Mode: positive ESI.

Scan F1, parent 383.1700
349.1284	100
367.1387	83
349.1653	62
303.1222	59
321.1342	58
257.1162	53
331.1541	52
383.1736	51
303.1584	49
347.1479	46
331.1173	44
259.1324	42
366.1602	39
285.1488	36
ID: Ranked ion formulas (unconfirmed): C19H27O8+ (score 0.89, explains 95%); C20H23N4O4+ (score 0.10, explains 90%). The first would be C19H26O8 as [M+H]+. Assuming C19H27O8+: peaks explained: 367.1387 C18H23O8+, 349.1284 C18H21O7+, 347.1479 C19H23O6+, 331.1173 C18H19O6+, 321.1342 C17H21O6+, 303.1584 C18H23O4+, 303.1222 C17H19O5+, 285.1488 C18H21O3+, 259.1324 C16H19O3+, 257.1162 C16H17O3+. Precursor loses 2 H2O to 347.1479. Retention 4.9 min.

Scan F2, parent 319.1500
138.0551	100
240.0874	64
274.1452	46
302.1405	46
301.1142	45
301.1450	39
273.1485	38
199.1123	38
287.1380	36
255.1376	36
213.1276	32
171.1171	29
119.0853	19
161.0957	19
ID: Fragments with one fitting formula: 119.0853 C9H11+. Retention 4.9 min.

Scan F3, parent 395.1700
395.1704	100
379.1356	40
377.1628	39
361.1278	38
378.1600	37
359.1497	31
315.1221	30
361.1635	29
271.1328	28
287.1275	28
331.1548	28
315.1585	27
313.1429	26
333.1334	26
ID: C20H27O8+; most likely C20H26O8 as [M+H]+. No structure assigned. Retention 4.9 min.
Peaks: m/z 395.1704 precursor; m/z 361.1278 C19H21O7+ (loss of CH6O); m/z 359.1497 C20H23O6+ (loss of 2 H2O); m/z 333.1334 C18H21O6+ (loss of C2H6O2); m/z 331.1548 C19H23O5+ (loss of CH2O2 + H2O); m/z 315.1585 C19H23O4+ (loss of CH4O4); m/z 315.1221 C18H19O5+ (loss of C2H8O3); m/z 313.1429 C19H21O4+ (loss of CH6O4); m/z 287.1275 C17H19O4+ (loss of C3H8O4); m/z 271.1328 C17H19O3+ (loss of C3H8O5)

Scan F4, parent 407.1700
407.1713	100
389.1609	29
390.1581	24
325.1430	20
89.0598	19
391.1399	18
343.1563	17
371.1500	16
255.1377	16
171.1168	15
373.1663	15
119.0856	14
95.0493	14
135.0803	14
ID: Composition C21H27O8+; not identified further. This scan alone may not settle the call. Retention 4.9 min.
Peaks: m/z 407.1713 precursor; m/z 391.1399 C20H23O8+ (loss of CH4); m/z 389.1609 C21H25O7+ (loss of H2O); m/z 371.1500 C21H23O6+ (loss of 2 H2O); m/z 343.1563 C20H23O5+ (loss of CH2O2 + H2O); m/z 325.1430 C20H21O4+ (loss of CH6O4); m/z 255.1377 C17H19O2+ (loss of C4H8O6); m/z 171.1168 C13H15+; m/z 135.0803 C9H11O+; m/z 119.0856 C9H11+; m/z 95.0493 C6H7O+; m/z 89.0598 C4H9O2+

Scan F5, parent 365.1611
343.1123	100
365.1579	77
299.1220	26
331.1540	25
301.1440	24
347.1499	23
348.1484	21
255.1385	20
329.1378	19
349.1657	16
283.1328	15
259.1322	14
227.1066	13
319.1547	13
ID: Best ion formula, uncertain: C19H25O7+. Retention 4.9 min.
Peaks: m/z 365.1579 precursor; m/z 347.1499 C19H23O6+ (loss of H2O); m/z 329.1378 C19H21O5+ (loss of 2 H2O); m/z 319.1547 C18H23O5+ (loss of CH2O2); m/z 301.1440 C18H21O4+ (loss of CH2O2 + H2O); m/z 283.1328 C18H19O3+ (loss of CH6O4); m/z 259.1322 C16H19O3+ (loss of C3H6O4); m/z 255.1385 C17H19O2+ (loss of C2H6O5); m/z 227.1066 C15H15O2+ (loss of C4H10O5)

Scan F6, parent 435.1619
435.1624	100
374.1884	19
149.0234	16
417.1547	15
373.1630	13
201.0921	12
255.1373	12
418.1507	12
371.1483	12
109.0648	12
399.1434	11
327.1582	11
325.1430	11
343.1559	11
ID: Best ion formula, uncertain: C20H28NaO9+. This scan alone may not settle the call. Retention 4.9 min.
Peaks: m/z 435.1624 precursor; m/z 417.1547 C20H26NaO8+ (loss of H2O); m/z 373.1630 C19H26NaO6+ (loss of CH2O3); m/z 371.1483 C19H24NaO6+ (loss of CH2O2 + H2O); m/z 343.1559 C20H23O5+ (loss of H5NaO4); m/z 327.1582 C18H24NaO4+ (loss of C2H4O5); m/z 325.1430 C18H22NaO4+ (loss of C2H6O5); m/z 201.0921 C13H13O2+; m/z 149.0234 C8H5O3+; m/z 109.0648 C7H9O+

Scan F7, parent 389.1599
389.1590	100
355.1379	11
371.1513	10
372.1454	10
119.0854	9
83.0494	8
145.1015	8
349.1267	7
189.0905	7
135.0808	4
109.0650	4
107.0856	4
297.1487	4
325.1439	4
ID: C21H25O7+; most likely C21H24O7 as [M+H]+. No structure assigned. Retention 4.9 min.
Peaks: m/z 389.1590 precursor; m/z 371.1513 C21H23O6+ (loss of H2O); m/z 349.1267 C18H21O7+ (loss of C3H4); m/z 325.1439 C20H21O4+ (loss of CH2O2 + H2O); m/z 297.1487 C19H21O3+ (loss of C2H4O4); m/z 189.0905 C12H13O2+; m/z 145.1015 C11H13+; m/z 135.0808 C9H11O+; m/z 119.0854 C9H11+; m/z 109.0650 C7H9O+; m/z 107.0856 C8H11+; m/z 83.0494 C5H7O+
Ranked candidates for C21H24O7 [M+H]+: Trachelogenin, COc1cc(CC2(O)C(=O)OCC2Cc2ccc(OC)c(OC)c2)ccc1O: 0.25; not listed: 0.75

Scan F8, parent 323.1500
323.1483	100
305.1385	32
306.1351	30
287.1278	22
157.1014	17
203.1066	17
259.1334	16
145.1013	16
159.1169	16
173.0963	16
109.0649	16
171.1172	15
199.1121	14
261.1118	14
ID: C17H23O6+; most likely C17H22O6 as [M+H]+. No structure assigned. Retention 4.9 min.
Peaks: m/z 323.1483 precursor; m/z 305.1385 C17H21O5+ (loss of H2O); m/z 287.1278 C17H19O4+ (loss of 2 H2O); m/z 261.1118 C15H17O4+ (loss of C2H6O2); m/z 259.1334 C16H19O3+ (loss of CH2O2 + H2O); m/z 203.1066 C13H15O2+ (loss of C4H8O4); m/z 199.1121 C14H15O+ (loss of C3H8O5); m/z 173.0963 C12H13O+ (loss of C5H10O5); m/z 171.1172 C13H15+ (loss of C4H8O6); m/z 159.1169 C12H15+ (loss of C5H8O6); m/z 157.1014 C12H13+ (loss of C5H10O6); m/z 145.1013 C11H13+ (loss of C6H10O6); m/z 109.0649 C7H9O+

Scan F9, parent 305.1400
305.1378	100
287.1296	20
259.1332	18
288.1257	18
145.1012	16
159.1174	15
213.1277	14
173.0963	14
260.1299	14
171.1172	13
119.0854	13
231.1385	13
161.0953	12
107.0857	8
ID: Best ion formula, uncertain: C17H21O5+. Retention 4.9 min.
Peaks: m/z 305.1378 precursor; m/z 287.1296 C17H19O4+ (loss of H2O); m/z 259.1332 C16H19O3+ (loss of CH2O2); m/z 231.1385 C15H19O2+ (loss of C2H2O3); m/z 213.1277 C15H17O+ (loss of C2H4O4); m/z 173.0963 C12H13O+ (loss of C5H8O4); m/z 171.1172 C13H15+ (loss of C4H6O5); m/z 161.0953 C11H13O+ (loss of C6H8O4); m/z 159.1174 C12H15+ (loss of C5H6O5); m/z 145.1012 C11H13+ (loss of C6H8O5); m/z 119.0854 C9H11+ (loss of C8H10O5); m/z 107.0857 C8H11+ (loss of C9H10O5)

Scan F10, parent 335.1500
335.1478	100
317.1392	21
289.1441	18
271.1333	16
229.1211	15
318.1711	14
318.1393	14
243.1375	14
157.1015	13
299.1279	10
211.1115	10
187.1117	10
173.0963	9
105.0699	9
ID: C18H23O6+; most likely C18H22O6 as [M+H]+. No structure assigned. Retention 4.9 min.
Peaks: m/z 335.1478 precursor; m/z 317.1392 C18H21O5+ (loss of H2O); m/z 299.1279 C18H19O4+ (loss of 2 H2O); m/z 289.1441 C17H21O4+ (loss of CH2O2); m/z 271.1333 C17H19O3+ (loss of CH2O2 + H2O); m/z 243.1375 C16H19O2+ (loss of C2H4O4); m/z 229.1211 C15H17O2+ (loss of C3H6O4); m/z 211.1115 C15H15O+ (loss of C3H8O5); m/z 187.1117 C13H15O+ (loss of C5H8O5); m/z 173.0963 C12H13O+ (loss of C6H10O5); m/z 157.1015 C12H13+ (loss of C6H10O6); m/z 105.0699 C8H9+

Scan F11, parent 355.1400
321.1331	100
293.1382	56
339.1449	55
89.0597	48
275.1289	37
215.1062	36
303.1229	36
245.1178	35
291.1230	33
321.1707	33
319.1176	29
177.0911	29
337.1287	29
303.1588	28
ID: Reads as calcium adduct ion (CaC14H28O6Na+). Retention 4.9 min.

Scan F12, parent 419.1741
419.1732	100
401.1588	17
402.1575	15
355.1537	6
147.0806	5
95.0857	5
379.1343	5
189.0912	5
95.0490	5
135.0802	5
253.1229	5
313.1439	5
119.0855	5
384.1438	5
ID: Fragments with one fitting formula: 119.0855 C9H11+, 95.0857 C7H11+. Retention 4.9 min.

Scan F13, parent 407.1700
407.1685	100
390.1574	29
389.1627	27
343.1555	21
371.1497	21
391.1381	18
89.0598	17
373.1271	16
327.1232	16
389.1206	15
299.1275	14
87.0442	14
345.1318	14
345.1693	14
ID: Best ion formula, uncertain: C21H27O8+. Retention 5.0 min.
Peaks: m/z 407.1685 precursor; m/z 391.1381 C20H23O8+ (loss of CH4); m/z 373.1271 C20H21O7+ (loss of CH6O); m/z 371.1497 C21H23O6+ (loss of 2 H2O); m/z 345.1693 C20H25O5+ (loss of CH2O3); m/z 345.1318 C19H21O6+ (loss of C2H6O2); m/z 343.1555 C20H23O5+ (loss of CH2O2 + H2O); m/z 327.1232 C19H19O5+ (loss of C2H8O3); m/z 299.1275 C18H19O4+ (loss of C3H8O4); m/z 89.0598 C4H9O2+; m/z 87.0442 C4H7O2+

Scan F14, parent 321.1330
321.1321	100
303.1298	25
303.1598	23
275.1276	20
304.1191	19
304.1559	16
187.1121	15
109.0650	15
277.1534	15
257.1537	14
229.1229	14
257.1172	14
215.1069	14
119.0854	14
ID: Best ion formula, uncertain: C17H21O6+. Retention 5.0 min.
Peaks: m/z 321.1321 precursor; m/z 275.1276 C16H19O4+ (loss of CH2O2); m/z 257.1172 C16H17O3+ (loss of CH2O2 + H2O); m/z 229.1229 C15H17O2+ (loss of C2H4O4); m/z 215.1069 C14H15O2+ (loss of C3H6O4); m/z 187.1121 C13H15O+ (loss of C4H6O5); m/z 119.0854 C9H11+; m/z 109.0650 C7H9O+

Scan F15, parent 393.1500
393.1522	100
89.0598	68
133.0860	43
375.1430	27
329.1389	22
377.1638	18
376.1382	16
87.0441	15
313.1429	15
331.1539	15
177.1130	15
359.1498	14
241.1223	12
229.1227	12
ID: Fragments with one fitting formula: 89.0598 C4H9O2+, 87.0441 C4H7O2+. Retention 5.0 min.

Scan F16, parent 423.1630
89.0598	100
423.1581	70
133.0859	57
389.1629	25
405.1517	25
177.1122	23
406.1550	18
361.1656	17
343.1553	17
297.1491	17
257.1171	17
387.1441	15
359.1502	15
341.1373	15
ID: Ranked ion formulas (unconfirmed): C21H27O9+ (score 0.70, explains 80%). The first would be C21H26O9 as [M+H]+. Assuming C21H27O9+: main product ions: 387.1441 C21H23O7+, 361.1656 C20H25O6+, 359.1502 C20H23O6+, 343.1553 C20H23O5+, 341.1373 C20H21O5+, 297.1491 C19H21O3+, 257.1171 C16H17O3+, 177.1122 C8H17O4+, 133.0859 C6H13O3+, 89.0598 C4H9O2+. Precursor loses H2O to 405.1517, 2 H2O to 387.1441. Retention 5.0 min.

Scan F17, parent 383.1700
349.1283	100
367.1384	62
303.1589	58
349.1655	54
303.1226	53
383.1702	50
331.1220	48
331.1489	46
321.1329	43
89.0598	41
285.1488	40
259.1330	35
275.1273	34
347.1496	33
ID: C19H27O8+; most likely C19H26O8 as [M+H]+. No structure assigned. Retention 5.0 min.
Peaks: m/z 383.1702 precursor; m/z 367.1384 C18H23O8+ (loss of CH4); m/z 349.1283 C18H21O7+ (loss of CH6O); m/z 347.1496 C19H23O6+ (loss of 2 H2O); m/z 321.1329 C17H21O6+ (loss of C2H6O2); m/z 303.1589 C18H23O4+ (loss of CH4O4); m/z 303.1226 C17H19O5+ (loss of C2H8O3); m/z 285.1488 C18H21O3+ (loss of CH6O5); m/z 275.1273 C16H19O4+ (loss of C3H8O4); m/z 259.1330 C16H19O3+ (loss of C3H8O5); m/z 89.0598 C4H9O2+

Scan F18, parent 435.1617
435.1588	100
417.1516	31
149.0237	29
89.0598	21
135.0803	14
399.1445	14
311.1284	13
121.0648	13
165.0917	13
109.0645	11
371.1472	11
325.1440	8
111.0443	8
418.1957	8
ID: Precursor loses H2O to 417.1516, CH2O2 + H2O to 371.1472. Fragments with one fitting formula: 89.0598 C4H9O2+. Retention 5.0 min.

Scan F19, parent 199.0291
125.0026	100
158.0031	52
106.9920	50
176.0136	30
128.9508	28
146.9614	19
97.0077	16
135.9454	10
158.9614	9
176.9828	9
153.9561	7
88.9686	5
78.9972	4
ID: Reads as inorganic or metal-containing ion. This scan alone may not settle the call. Retention 5.0 min.

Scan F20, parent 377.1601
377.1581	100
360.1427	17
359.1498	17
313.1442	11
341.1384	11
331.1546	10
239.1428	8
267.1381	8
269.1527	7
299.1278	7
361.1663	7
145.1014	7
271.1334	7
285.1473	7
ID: C20H25O7+; most likely C20H24O7 as [M+H]+. No structure assigned. Retention 5.0 min.
Peaks: m/z 377.1581 precursor; m/z 359.1498 C20H23O6+ (loss of H2O); m/z 341.1384 C20H21O5+ (loss of 2 H2O); m/z 331.1546 C19H23O5+ (loss of CH2O2); m/z 313.1442 C19H21O4+ (loss of CH2O2 + H2O); m/z 299.1278 C18H19O4+ (loss of C2H6O3); m/z 285.1473 C18H21O3+ (loss of C2H4O4); m/z 271.1334 C17H19O3+ (loss of C3H6O4); m/z 269.1527 C18H21O2+ (loss of C2H4O5); m/z 267.1381 C18H19O2+ (loss of C2H6O5); m/z 239.1428 C17H19O+ (loss of C3H6O6); m/z 145.1014 C11H13+

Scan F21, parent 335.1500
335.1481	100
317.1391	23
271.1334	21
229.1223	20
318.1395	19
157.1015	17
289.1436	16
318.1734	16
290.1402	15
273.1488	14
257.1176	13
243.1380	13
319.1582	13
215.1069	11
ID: C18H23O6+; most likely C18H22O6 as [M+H]+. No structure assigned. Retention 5.0 min.
Peaks: m/z 335.1481 precursor; m/z 317.1391 C18H21O5+ (loss of H2O); m/z 289.1436 C17H21O4+ (loss of CH2O2); m/z 273.1488 C17H21O3+ (loss of CH2O3); m/z 271.1334 C17H19O3+ (loss of CH2O2 + H2O); m/z 257.1176 C16H17O3+ (loss of C2H6O3); m/z 243.1380 C16H19O2+ (loss of C2H4O4); m/z 229.1223 C15H17O2+ (loss of C3H6O4); m/z 215.1069 C14H15O2+ (loss of C4H8O4); m/z 157.1015 C12H13+ (loss of C6H10O6)

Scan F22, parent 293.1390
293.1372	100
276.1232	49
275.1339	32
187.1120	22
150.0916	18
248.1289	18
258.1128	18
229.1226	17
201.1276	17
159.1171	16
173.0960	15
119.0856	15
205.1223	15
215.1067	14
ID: Composition C16H21O5+; not identified further. This scan alone may not settle the call. Retention 5.1 min.
Peaks: m/z 293.1372 precursor; m/z 229.1226 C15H17O2+ (loss of CH2O2 + H2O); m/z 215.1067 C14H15O2+ (loss of C2H6O3); m/z 205.1223 C13H17O2+ (loss of C3H4O3); m/z 201.1276 C14H17O+ (loss of C2H4O4); m/z 187.1120 C13H15O+ (loss of C3H6O4); m/z 173.0960 C12H13O+ (loss of C4H8O4); m/z 159.1171 C12H15+ (loss of C4H6O5); m/z 119.0856 C9H11+ (loss of C7H10O5)

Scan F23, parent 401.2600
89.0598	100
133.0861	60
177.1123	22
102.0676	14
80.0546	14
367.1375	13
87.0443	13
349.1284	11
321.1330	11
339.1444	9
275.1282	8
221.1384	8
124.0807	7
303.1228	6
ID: Fragments with one fitting formula: 89.0598 C4H9O2+, 87.0443 C4H7O2+. Retention 5.1 min.

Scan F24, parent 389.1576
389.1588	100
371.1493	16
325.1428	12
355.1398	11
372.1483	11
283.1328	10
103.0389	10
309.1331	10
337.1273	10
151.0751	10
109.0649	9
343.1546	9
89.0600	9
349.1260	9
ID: Best ion formula, uncertain: C21H25O7+. This scan alone may not settle the call. Retention 5.1 min.
Peaks: m/z 389.1588 precursor; m/z 371.1493 C21H23O6+ (loss of H2O); m/z 349.1260 C18H21O7+ (loss of C3H4); m/z 343.1546 C20H23O5+ (loss of CH2O2); m/z 337.1273 C17H21O7+ (loss of C4H4); m/z 325.1428 C20H21O4+ (loss of CH2O2 + H2O); m/z 309.1331 C16H21O6+ (loss of C5H4O); m/z 283.1328 C18H19O3+ (loss of C3H6O4); m/z 151.0751 C9H11O2+; m/z 109.0649 C7H9O+; m/z 103.0389 C4H7O3+; m/z 89.0600 C4H9O2+

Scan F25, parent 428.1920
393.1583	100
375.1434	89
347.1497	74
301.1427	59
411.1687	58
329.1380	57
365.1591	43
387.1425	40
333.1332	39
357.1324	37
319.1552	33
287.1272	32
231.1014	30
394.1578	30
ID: C20H30NO9+; most likely C20H26O9 as [M+NH4]+. No structure assigned. Retention 5.1 min.
Peaks: m/z 375.1434 C20H23O7+ (loss of 2 H2O + NH3); m/z 365.1591 C19H25O7+ (loss of CH5NO2); m/z 357.1324 C20H21O6+ (loss of H9NO3); m/z 347.1497 C19H23O6+ (loss of CH7NO3); m/z 333.1332 C18H21O6+ (loss of C2H9NO3); m/z 329.1380 C19H21O5+ (loss of CH9NO4); m/z 319.1552 C18H23O5+ (loss of C2H7NO4); m/z 301.1427 C18H21O4+ (loss of C2H9NO5); m/z 287.1272 C17H19O4+ (loss of C3H11NO5); m/z 231.1014 C14H15O3+ (loss of C6H15NO6)

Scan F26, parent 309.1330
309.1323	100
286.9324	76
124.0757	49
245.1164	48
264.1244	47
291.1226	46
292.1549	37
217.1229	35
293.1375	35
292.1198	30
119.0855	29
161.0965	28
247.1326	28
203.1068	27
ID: C16H21O6+; most likely C16H20O6 as [M+H]+. No structure assigned. This scan alone may not settle the call. Retention 5.1 min.
Peaks: m/z 309.1323 precursor; m/z 291.1226 C16H19O5+ (loss of H2O); m/z 247.1326 C15H19O3+ (loss of CH2O3); m/z 245.1164 C15H17O3+ (loss of CH2O2 + H2O); m/z 217.1229 C14H17O2+ (loss of C2H4O4); m/z 203.1068 C13H15O2+ (loss of C3H6O4); m/z 161.0965 C11H13O+ (loss of C5H8O5); m/z 119.0855 C9H11+ (loss of C7H10O6)

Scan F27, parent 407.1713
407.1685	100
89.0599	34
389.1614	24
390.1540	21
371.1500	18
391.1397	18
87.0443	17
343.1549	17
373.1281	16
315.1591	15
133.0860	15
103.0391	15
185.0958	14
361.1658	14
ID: Best ion formula, uncertain: C21H27O8+. Retention 5.1 min.
Peaks: m/z 407.1685 precursor; m/z 391.1397 C20H23O8+ (loss of CH4); m/z 389.1614 C21H25O7+ (loss of H2O); m/z 373.1281 C20H21O7+ (loss of CH6O); m/z 371.1500 C21H23O6+ (loss of 2 H2O); m/z 361.1658 C20H25O6+ (loss of CH2O2); m/z 343.1549 C20H23O5+ (loss of CH2O2 + H2O); m/z 315.1591 C19H23O4+ (loss of C2H4O4); m/z 185.0958 C13H13O+; m/z 133.0860 C6H13O3+; m/z 103.0391 C4H7O3+; m/z 89.0599 C4H9O2+; m/z 87.0443 C4H7O2+

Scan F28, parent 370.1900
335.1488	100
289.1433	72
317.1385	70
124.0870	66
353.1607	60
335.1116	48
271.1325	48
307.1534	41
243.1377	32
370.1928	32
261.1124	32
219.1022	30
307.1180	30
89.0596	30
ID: Reads as calcium adduct ion (CaC17H32NO5+). Retention 5.1 min.

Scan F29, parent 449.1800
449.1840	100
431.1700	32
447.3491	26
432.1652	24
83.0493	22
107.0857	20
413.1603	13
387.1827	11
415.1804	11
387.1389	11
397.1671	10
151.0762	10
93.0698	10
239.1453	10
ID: Best ion formula, uncertain: C23H29O9+. This scan alone may not settle the call. Retention 5.1 min.
Peaks: m/z 449.1840 precursor; m/z 431.1700 C23H27O8+ (loss of H2O); m/z 413.1603 C23H25O7+ (loss of 2 H2O); m/z 387.1827 C22H27O6+ (loss of CH2O3); m/z 151.0762 C9H11O2+; m/z 107.0857 C8H11+; m/z 93.0698 C7H9+; m/z 83.0493 C5H7O+

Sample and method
Source given for the study: environmental samples
Acquired on: Q Exactive
Preparation in this study: Seawater extracted on PPL solid-phase cartridges, eluted with methanol; LC-MS/MS in positive mode on a Q Exactive.
Run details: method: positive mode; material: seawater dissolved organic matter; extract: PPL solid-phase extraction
Title: Marine DOM Hawaii K-Bay Survey
